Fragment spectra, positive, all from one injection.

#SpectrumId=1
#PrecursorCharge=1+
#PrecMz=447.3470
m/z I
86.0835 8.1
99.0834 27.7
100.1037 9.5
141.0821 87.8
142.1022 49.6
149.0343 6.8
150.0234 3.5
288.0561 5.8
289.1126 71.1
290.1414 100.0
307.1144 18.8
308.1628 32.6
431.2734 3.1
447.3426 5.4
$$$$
Ion formula probably C28H47O4+. A better scan would help confirm this. Some main peaks are unassigned, so the spectrum may be mixed. tR 19.6 min.

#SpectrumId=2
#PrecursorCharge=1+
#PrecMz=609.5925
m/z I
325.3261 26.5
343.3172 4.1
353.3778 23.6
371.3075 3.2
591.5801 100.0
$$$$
C38H77N2O3+; most likely C38H76N2O3 as [M+H]+. No structure assigned. tR 22.2 min.

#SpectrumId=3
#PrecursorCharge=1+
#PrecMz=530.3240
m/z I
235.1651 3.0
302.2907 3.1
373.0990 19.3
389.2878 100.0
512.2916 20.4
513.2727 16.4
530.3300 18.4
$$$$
The ion is C27H49NO7P+. A better scan would help confirm this. tR 7.7 min.

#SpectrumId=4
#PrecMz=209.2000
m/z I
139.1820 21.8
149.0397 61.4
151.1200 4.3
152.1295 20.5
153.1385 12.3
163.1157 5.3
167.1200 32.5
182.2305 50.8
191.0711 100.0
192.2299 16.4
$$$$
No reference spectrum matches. No formula scored well. Precursor loses C4H8 to 153.1385. By mass alone: 153.1385 C9H17N2+. tR 15.9 min.

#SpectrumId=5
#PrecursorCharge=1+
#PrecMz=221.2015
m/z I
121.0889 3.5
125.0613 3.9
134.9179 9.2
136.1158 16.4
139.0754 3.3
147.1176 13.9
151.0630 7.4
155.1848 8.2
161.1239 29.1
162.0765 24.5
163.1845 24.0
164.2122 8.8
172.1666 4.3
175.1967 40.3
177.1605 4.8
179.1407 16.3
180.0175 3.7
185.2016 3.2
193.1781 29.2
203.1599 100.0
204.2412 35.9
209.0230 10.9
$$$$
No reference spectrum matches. No formula scored well. Precursor loses CH2O2 to 175.1967. By mass alone: 147.1176 C11H15+. tR 33.9 min.

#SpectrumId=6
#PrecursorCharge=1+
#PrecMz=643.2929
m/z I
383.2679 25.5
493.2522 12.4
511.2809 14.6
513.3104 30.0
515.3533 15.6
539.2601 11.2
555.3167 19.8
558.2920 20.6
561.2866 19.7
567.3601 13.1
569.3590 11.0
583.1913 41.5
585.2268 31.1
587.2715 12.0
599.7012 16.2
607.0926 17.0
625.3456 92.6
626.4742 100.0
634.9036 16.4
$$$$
The ion is C33H50NaO7P2+. Another ion of the same compound would help confirm this. tR 12.3 min.

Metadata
Mass spectrometer: LTQ Velos ETD
Sample: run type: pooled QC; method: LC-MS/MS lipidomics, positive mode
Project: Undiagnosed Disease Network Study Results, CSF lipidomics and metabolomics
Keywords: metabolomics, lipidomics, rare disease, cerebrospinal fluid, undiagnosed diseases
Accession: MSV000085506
